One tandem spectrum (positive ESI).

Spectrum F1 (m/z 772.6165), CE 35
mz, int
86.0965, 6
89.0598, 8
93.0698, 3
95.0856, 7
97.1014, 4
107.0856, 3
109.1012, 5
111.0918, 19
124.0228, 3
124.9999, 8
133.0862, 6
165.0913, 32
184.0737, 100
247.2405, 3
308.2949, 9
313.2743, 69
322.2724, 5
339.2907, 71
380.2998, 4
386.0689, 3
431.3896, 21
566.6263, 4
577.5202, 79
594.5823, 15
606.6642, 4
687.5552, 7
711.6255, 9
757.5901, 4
Small ions: 165.0913 C10H13O2+, 111.0918 C6H11N2+, 95.0856 C7H11+, 89.0598 C4H9O2+, 86.0965 C5H12N+. Formula: undetermined. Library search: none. Elutes at 489 s.

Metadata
Organism: Homo sapiens
Instrument: Obitrap ID-X Tribrid
Clinical group: deceased body donor
Decomposition stage: Skeletonised
Method: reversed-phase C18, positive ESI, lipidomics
Time: 219 days post-mortem
Material: tibial bone
Dataset: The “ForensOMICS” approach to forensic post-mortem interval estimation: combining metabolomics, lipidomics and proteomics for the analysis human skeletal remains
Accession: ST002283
